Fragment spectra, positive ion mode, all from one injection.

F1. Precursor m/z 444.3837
95.0855;28 C7H11+
107.0859;17 C8H11+
121.0989;13
133.1015;19 C10H13+
135.1171;24 C10H15+
147.1191;12
149.1352;16
161.1348;11
163.1466;41 C12H19+
191.1069;19 C12H15O2+
191.1786;47 C14H23+
192.1840;15
203.1794;22 C15H23+
217.1962;25 C16H25+
221.1881;15 C15H25O+
227.1807;11 C17H23+
228.1917;15
233.1890;48 C16H25O+
234.1954;31
235.2002;15
244.1936;11
409.3464;34 C29H45O+ (loss of H2O + NH3)
424.3619;16
425.3773;100
426.3806;60
427.3646;25
428.3653;12
442.3771;79
Interpretation: Ion formula C29H50NO2+; adduct and structure open. This ion alone may not settle the call. RT 10.2 min.

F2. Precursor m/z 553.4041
81.0761;22
95.0913;28
109.0664;20 C7H9O+
109.1016;21 C8H13+
119.0873;23 C9H11+
131.0897;18
133.0854;20
135.0807;18 C9H11O+
135.1155;21 C10H15+
142.9386;18
145.1015;82 C11H13+
147.1149;18
173.0989;39
191.1043;100 C7H15N2O4+
192.1131;24
223.0647;27
265.0993;18
269.2219;23 C15H29N2O2+
279.0927;26
327.2405;22
371.1007;22
477.3488;21 C31H45N2O2+ (loss of C3H8O2)
487.2782;20
495.3114;18
537.4268;20
551.3386;19
551.3906;28
553.3980;26 precursor
Interpretation: Ion formula probably C34H53N2O4+. This ion alone may not settle the call. RT 10.5 min.

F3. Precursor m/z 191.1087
79.0541;8 C6H7+
91.0543;11 C7H7+
95.0864;6 C7H11+ (loss of C5H4O2)
105.0696;25 C8H9+ (loss of C4H6O2)
107.0859;17 C8H11+ (loss of C4H4O2)
108.0863;4
111.0454;4
117.0706;16 C9H9+ (loss of C3H6O2)
119.0848;10 C9H11+ (loss of C3H4O2)
120.0889;4
130.0778;4
131.0494;22 C9H7O+ (loss of C3H8O)
131.0849;9 C10H11+ (loss of C2H4O2)
135.1167;8 C10H15+ (loss of C2O2)
143.0861;6 C11H11+ (loss of CH4O2)
144.0561;11
145.0659;25 C10H9O+ (loss of C2H6O)
145.1012;100 C11H13+ (loss of CH2O2)
146.0712;7
146.1066;6
149.0577;5
155.0892;6
156.0868;4
158.0751;7
163.1119;8 C11H15O+ (loss of CO)
173.0961;49 C12H13O+ (loss of H2O)
174.0963;6
191.1070;41 precursor
Interpretation: Likely formula C12H14O2 ([M+H]+, ion C12H15O2+). RT 10.8 min.
Candidates for C12H14O2 [M+H]+, with the chance of each: 0.13 CCC=Cc1oc(O)c2c1CCC=C2; 0.87 other

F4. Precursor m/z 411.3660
95.0862;24 C7H11+
109.1015;100 C8H13+
119.0860;12 C9H11+
121.1001;13
123.1170;21
133.1001;16 C10H13+
135.1171;19 C10H15+
137.1319;14 C10H17+
145.1009;12 C11H13+
147.1171;29
149.1320;29
161.1327;27 C12H17+
163.1467;24 C12H19+
173.1335;23 C13H17+
175.1476;19 C13H19+
191.1793;39 C14H23+
203.1793;56 C15H23+
205.1960;16 C15H25+
217.1951;15 C16H25+
219.1745;71 C15H23O+
219.2095;23 C16H27+
220.1786;12
309.2593;12 C23H33+
393.3510;29 C29H45+ (loss of H2O)
395.3302;22 C28H43O+ (loss of CH4)
409.3447;49
409.3807;81
411.3613;84 precursor
Interpretation: Likely formula C29H46O ([M+H]+, ion C29H47O+). RT 10.8 min.
Candidates for C29H46O [M+H]+, with the chance of each: 0.21 CC1(C)CCC2CCC3(C)C(=CCC4C5(C)CCC(=O)C(C)(C)C5CCC43C)C2C1; 0.05 CC1CCC2(C)CCC3(C)C(=CCC4C5(C)CCC(=O)C(C)C5CCC43C)C2C1C; 0.74 other

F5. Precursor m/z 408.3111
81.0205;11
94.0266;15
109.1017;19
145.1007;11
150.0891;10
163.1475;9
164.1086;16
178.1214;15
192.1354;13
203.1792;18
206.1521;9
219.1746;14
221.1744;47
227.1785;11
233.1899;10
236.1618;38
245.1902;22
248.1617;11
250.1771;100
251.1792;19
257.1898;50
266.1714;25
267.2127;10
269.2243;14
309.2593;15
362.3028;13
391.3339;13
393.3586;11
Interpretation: Precursor loses CH2O2 to 362.3028. By mass alone: 109.1017 C8H13+. RT 10.3 min.

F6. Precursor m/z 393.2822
81.0713;9 C6H9+
107.0871;8 C8H11+
109.1044;8
121.1037;8
123.1160;7
131.0870;7 C10H11+
133.1037;19
135.1183;9 C10H15+
145.1014;17 C11H13+
147.1186;20
149.0225;13
159.1200;11
161.1324;10 C12H17+
167.0367;7
173.1308;9 C13H17+
177.0560;12
187.1527;8
191.1114;7
193.1218;7 C12H17O2+
195.1254;8
199.1482;10 C15H19+
201.1626;20 C15H21+
202.1651;8
203.1801;8 C15H23+
285.1893;7
311.2009;7 C21H27O2+ (loss of C6H10)
347.2727;8 C26H35+ (loss of CH2O2)
393.2804;100 precursor
Interpretation: Ion formula probably C27H37O2+. This ion alone may not settle the call. RT 10.5 min.

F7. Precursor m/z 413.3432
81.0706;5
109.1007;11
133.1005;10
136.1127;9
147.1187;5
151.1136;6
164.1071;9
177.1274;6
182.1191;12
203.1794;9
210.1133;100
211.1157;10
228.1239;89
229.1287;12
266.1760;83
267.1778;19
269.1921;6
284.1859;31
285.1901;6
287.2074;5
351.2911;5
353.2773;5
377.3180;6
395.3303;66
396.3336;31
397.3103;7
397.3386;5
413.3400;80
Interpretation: Ion formula probably C28H45O2+. This scan alone may not settle the call. Much of the strong signal is not assigned to this ion. RT 10.0 min.

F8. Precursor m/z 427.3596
107.0850;6 C8H11+
109.1011;7 C8H13+
121.1008;6
123.1180;7
127.1130;6 C8H15O+
135.1155;6 C10H15+
137.1325;6 C10H17+
147.1139;7
149.1320;6
159.1157;5 C12H15+
161.1337;7 C12H17+
163.1499;7 C12H19+
175.1481;5 C13H19+
177.1608;5
191.1757;7
195.1387;9 C12H19O2+
205.1978;5
209.1523;14 C13H21O2+
215.1828;7
219.2129;7 C16H27+
229.1971;5 C17H25+
231.2134;5 C17H27+
409.3444;30 C29H45O+ (loss of H2O)
410.3112;5
410.3531;9
425.3451;11
425.3727;12
427.3569;100 precursor
Interpretation: Likely formula C29H46O2 ([M+H]+, ion C29H47O2+). RT 10.1 min.

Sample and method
Organism or sample type: Euphorbia hyssopifolia
Instrument: Maxis II q-TOF
Preparation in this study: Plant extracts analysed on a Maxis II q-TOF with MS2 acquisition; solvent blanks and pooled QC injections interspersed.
Material: stem
Project: Various plant parts
Tags: Euphorbia, LC-MS
